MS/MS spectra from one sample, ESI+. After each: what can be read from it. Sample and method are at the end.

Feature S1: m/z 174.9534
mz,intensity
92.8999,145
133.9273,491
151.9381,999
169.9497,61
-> Reads as inorganic or metal-containing ion. RT = 13.4 min

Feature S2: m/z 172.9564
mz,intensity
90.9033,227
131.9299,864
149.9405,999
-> Reads as inorganic or metal-containing ion. RT = 13.4 min

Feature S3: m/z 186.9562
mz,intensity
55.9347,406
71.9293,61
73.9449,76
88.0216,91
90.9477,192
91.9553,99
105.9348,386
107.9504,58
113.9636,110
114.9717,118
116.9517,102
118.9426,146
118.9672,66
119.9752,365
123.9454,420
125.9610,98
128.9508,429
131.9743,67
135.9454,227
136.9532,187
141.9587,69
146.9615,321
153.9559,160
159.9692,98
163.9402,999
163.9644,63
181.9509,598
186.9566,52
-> Reads as inorganic or metal-containing ion. RT = 13.4 min

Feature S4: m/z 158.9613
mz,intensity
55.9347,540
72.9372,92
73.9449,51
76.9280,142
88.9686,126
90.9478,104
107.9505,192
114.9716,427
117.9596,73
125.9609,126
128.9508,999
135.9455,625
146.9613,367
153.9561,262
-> Reads as inorganic or metal-containing ion. RT = 13.4 min

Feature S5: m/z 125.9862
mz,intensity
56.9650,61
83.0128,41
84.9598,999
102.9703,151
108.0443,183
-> Probably not a sample metabolite as such: calcium adduct ion, CaC3H4NO2+. RT = 13.4 min

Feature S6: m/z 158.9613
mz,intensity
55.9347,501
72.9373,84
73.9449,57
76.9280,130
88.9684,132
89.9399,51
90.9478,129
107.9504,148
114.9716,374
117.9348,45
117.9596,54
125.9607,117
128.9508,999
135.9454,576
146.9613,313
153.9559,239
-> Reads as inorganic or metal-containing ion. RT = 13.4 min

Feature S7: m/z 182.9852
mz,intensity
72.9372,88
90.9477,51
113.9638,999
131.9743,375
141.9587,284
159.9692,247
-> Reads as inorganic or metal-containing ion. RT = 13.4 min

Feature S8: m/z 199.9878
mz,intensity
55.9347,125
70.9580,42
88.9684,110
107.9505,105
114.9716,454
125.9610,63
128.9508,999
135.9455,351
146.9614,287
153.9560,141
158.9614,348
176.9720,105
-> Reads as inorganic or metal-containing ion. RT = 13.4 min

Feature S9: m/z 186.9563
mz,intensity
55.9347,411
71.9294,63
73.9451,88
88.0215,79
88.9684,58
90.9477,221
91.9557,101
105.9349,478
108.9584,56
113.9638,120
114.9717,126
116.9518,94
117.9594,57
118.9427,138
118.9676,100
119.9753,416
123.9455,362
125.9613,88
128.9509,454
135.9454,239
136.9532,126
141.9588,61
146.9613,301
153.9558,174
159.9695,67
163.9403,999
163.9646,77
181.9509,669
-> Reads as inorganic or metal-containing ion. RT = 13.4 min

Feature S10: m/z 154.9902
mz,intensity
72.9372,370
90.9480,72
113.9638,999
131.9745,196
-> Reads as inorganic or metal-containing ion. RT = 13.4 min

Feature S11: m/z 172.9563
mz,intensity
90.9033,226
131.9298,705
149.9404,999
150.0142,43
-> Reads as inorganic or metal-containing ion. RT = 13.4 min

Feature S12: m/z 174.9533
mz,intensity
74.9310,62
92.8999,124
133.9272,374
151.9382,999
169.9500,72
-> Reads as inorganic or metal-containing ion. RT = 13.5 min

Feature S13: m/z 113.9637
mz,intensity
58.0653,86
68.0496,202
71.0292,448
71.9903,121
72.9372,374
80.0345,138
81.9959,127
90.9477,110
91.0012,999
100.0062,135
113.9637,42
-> Probably not a sample metabolite as such: iron adduct ion, FeC2H4NO+. This scan alone may not settle the call. RT = 13.4 min

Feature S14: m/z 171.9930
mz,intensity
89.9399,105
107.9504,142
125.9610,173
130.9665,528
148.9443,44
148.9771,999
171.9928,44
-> Reads as inorganic or metal-containing ion. RT = 13.4 min

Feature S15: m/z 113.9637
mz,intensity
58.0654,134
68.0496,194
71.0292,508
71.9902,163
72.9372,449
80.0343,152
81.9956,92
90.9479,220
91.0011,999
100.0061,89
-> Probably not a sample metabolite as such: iron adduct ion, FeC2H4NO+. This scan alone may not settle the call. RT = 13.5 min

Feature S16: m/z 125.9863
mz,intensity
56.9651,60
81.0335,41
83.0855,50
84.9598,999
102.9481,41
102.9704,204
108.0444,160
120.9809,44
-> Probably not a sample metabolite as such: calcium adduct ion, CaC3H4NO2+. RT = 13.4 min

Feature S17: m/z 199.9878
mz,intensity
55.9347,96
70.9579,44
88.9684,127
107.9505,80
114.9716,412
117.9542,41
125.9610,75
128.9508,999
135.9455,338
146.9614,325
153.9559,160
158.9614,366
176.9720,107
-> Reads as inorganic or metal-containing ion. RT = 13.4 min

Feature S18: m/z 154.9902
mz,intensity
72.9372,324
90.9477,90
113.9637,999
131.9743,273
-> Reads as inorganic or metal-containing ion. RT = 13.4 min

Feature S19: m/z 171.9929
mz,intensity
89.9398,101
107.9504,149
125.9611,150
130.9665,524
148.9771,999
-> Reads as inorganic or metal-containing ion. RT = 13.4 min

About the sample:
Organism: Arabidopsis thaliana
Acquired on: Q Exactive
Study design: Kava (Piper methysticum) styrylpyrone synthases SPS1 and SPS2 and chalcone synthase CHS were expressed in the Arabidopsis thaliana tt4-2 mutant background. Metabolite profiles of independent transgenic lines are compared with the tt4-2 mutant and wild-type Columbia.
Genotype: tt4-2 mutant expressing kava SPS2
Data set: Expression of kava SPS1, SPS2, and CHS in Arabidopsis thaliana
